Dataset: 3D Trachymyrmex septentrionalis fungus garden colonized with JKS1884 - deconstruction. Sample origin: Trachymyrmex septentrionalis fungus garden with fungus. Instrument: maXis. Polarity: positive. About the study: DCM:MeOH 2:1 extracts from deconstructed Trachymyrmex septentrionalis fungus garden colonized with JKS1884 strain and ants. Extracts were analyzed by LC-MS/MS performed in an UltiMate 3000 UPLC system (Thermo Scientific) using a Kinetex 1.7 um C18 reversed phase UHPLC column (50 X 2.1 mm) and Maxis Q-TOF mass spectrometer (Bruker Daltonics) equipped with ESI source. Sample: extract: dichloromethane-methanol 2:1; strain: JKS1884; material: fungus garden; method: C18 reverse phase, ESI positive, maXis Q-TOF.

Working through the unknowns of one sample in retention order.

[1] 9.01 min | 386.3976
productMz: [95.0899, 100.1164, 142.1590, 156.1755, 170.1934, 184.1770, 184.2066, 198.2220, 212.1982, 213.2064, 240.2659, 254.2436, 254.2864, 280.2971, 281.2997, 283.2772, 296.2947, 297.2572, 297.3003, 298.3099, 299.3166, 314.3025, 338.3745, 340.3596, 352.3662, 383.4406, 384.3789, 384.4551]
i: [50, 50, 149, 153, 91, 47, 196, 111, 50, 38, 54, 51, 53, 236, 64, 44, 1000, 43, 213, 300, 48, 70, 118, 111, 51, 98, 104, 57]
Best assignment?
Tentative composition C24H52NO2+. A better scan would help confirm this. Some main peaks are unassigned, so the spectrum may be mixed.

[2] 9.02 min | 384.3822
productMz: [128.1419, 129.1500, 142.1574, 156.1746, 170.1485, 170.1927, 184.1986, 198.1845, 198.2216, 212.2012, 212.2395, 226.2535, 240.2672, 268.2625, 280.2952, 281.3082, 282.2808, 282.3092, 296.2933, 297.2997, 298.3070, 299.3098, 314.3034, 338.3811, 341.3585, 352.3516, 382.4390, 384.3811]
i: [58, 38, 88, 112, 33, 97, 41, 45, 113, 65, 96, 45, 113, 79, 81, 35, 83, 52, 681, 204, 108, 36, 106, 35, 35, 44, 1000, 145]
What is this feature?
Ion formula C24H50NO2+; adduct and structure open. A better scan would help confirm this.

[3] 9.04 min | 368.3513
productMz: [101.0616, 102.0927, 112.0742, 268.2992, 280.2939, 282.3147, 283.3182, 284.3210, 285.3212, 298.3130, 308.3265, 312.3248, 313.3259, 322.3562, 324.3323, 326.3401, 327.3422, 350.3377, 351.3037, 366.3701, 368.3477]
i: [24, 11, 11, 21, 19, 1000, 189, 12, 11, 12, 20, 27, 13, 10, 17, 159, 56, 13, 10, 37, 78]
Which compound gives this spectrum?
Tentative composition C23H46NO2+. A better scan would help confirm this.
Peak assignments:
282.3147 C19H40N+ (loss of C4H6O2)

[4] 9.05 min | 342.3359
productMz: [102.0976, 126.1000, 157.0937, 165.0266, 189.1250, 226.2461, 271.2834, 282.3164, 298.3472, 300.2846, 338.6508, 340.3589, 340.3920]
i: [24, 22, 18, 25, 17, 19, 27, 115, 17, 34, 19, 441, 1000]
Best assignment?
Likely formula C21H43NO2 ([M+H]+, ion C21H44NO2+). Some main peaks are unassigned, so the spectrum may be mixed.

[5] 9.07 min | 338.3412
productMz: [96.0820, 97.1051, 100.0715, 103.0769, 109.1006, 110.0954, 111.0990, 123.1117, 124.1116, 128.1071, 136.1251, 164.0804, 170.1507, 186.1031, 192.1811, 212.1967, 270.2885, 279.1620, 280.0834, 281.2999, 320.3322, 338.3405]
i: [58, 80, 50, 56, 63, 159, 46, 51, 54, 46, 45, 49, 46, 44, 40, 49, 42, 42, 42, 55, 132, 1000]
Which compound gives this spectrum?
Ion formula C22H44NO+; adduct and structure open. A better scan would help confirm this.

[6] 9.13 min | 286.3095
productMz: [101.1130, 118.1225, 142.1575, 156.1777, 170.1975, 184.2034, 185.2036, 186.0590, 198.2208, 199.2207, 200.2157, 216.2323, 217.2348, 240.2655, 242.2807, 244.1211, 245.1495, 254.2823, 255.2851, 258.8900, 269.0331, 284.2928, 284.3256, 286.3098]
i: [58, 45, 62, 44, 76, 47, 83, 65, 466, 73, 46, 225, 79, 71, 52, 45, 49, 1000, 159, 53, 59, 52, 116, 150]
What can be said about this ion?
Tentative composition C18H40NO+. A better scan would help confirm this.

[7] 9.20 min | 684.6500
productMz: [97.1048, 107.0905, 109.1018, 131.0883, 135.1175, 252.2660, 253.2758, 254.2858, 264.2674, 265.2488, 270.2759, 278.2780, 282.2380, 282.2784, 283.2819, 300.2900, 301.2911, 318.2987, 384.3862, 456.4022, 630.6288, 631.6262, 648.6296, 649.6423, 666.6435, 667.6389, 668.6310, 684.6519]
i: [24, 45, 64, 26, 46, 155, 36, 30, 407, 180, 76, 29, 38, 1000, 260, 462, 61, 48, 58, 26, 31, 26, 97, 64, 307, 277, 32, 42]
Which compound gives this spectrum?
A weak lead: Cer 42:0;O4, C42H85NO5, [M+H]+.
Peak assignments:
109.1018 C8H13+
135.1175 C10H15+
282.2784 C18H36NO+
300.2900 C18H38NO2+
384.3862 C24H50NO2+
648.6296 C42H82NO3+ (loss of 2 H2O)
666.6435 C42H84NO4+ (loss of H2O)
684.6519 precursor

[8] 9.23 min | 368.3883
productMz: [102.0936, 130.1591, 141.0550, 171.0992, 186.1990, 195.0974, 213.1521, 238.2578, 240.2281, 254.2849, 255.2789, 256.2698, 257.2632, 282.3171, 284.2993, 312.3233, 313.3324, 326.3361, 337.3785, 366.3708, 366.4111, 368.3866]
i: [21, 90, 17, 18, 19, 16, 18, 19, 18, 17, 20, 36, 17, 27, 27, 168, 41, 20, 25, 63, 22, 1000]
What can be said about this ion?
Low-mass fragments fit 141.0550 C7H9O3+, 130.1591 C8H20N+.

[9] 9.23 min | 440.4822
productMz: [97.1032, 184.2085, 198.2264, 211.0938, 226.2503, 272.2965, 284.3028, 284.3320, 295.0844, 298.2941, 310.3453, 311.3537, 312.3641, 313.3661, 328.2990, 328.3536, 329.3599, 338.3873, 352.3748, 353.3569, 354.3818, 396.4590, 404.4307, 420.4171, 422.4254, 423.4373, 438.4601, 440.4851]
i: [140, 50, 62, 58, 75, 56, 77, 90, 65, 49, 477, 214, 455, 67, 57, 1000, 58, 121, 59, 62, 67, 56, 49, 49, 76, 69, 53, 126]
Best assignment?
Tentative composition C29H62NO+.

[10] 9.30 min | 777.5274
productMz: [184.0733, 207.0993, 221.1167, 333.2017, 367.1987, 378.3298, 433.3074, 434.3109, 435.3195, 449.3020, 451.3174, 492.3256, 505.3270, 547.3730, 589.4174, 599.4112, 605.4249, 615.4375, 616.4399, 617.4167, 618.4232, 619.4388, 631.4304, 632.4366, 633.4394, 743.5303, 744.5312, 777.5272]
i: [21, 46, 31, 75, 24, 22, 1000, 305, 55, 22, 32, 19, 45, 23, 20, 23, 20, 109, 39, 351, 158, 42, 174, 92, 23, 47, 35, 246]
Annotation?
Tentative composition C43H78KO9+. This ion alone may not settle the call.
Peak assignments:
433.3074 C25H46KO3+
615.4375 C36H64KO5+
617.4167 C35H62KO6+
777.5272 precursor

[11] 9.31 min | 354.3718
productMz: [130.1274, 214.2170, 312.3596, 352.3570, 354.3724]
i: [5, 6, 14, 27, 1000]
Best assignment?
Likely formula C23H47NO ([M+H]+, ion C23H48NO+).

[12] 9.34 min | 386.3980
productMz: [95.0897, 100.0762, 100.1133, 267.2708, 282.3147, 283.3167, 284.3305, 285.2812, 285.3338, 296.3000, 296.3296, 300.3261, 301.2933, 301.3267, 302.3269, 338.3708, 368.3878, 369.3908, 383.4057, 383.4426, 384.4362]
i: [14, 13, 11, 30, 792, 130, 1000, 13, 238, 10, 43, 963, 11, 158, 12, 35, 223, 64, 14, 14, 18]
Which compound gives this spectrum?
Likely formula C24H51NO2 ([M+H]+, ion C24H52NO2+).
Peak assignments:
282.3147 C19H40N+
284.3305 C19H42N+
300.3261 C19H42NO+ (loss of C5H10O)
368.3878 C24H50NO+ (loss of H2O)

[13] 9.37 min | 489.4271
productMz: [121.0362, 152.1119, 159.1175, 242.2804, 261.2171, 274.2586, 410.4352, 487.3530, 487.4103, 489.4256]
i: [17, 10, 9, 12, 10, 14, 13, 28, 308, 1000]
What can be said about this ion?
Tentative composition C30H58NaO3+. This ion alone may not settle the call.

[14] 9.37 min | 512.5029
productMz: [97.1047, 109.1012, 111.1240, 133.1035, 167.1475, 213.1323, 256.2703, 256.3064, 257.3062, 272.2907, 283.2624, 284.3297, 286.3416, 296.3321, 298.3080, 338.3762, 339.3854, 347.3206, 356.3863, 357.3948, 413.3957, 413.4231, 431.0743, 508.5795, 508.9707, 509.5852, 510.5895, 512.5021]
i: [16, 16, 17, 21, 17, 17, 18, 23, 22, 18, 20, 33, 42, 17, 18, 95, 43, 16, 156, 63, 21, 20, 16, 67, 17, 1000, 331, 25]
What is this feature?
Ion formula C32H66NO3+; adduct and structure open. A better scan would help confirm this. Some main peaks are unassigned, so the spectrum may be mixed.

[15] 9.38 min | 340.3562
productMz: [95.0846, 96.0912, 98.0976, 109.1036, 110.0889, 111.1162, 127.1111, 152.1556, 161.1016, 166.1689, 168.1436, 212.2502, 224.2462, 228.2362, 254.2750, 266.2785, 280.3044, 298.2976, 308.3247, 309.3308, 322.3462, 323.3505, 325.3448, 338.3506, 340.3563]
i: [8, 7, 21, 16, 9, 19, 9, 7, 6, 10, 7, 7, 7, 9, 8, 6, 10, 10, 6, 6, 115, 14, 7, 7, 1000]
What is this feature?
Tentative composition C22H46NO+.
Peak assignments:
98.0976 C6H12N+
111.1162 C8H15+
127.1111 C8H15O+
322.3462 C22H44N+ (loss of H2O)

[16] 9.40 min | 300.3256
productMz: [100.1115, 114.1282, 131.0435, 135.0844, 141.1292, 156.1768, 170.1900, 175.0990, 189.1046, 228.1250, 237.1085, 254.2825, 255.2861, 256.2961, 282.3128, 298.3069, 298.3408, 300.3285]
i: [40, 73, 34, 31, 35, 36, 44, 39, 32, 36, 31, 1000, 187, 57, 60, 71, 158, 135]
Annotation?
Tentative composition C19H42NO+. May be an in-source fragment.

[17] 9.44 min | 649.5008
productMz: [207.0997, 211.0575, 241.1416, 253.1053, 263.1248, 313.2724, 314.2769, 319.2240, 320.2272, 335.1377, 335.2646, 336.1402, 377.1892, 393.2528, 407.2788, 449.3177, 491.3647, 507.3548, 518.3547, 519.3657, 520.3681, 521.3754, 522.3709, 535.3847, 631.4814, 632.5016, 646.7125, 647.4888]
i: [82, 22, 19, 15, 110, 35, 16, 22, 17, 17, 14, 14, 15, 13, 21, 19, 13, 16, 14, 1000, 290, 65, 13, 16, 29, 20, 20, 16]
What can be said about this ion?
Tentative composition C37H70NaO7+. A better scan would help confirm this.
Peak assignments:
207.0997 C10H16NaO3+
263.1248 C13H20NaO4+
519.3657 C29H52NaO6+

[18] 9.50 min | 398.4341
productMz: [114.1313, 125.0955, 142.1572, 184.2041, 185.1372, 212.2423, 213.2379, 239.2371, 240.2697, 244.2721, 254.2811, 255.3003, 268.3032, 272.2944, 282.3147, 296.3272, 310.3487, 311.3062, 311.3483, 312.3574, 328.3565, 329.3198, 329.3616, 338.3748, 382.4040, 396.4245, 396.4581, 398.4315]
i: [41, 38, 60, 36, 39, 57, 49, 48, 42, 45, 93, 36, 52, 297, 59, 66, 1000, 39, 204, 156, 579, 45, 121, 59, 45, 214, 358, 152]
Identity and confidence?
Tentative composition C26H56NO+. A better scan would help confirm this.
Peak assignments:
240.2697 C16H34N+
272.2944 C17H38NO+
282.3147 C19H40N+
310.3487 C21H44N+ (loss of C5H12O)
328.3565 C21H46NO+ (loss of C5H10)
382.4040 C25H52NO+ (loss of CH4)

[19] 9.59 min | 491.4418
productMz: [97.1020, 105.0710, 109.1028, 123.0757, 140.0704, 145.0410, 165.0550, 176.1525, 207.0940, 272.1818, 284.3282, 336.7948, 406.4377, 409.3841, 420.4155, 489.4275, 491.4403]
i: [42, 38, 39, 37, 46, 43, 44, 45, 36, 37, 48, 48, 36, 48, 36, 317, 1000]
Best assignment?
Low-mass fragments fit 105.0710 C8H9+, 97.1020 C7H13+.
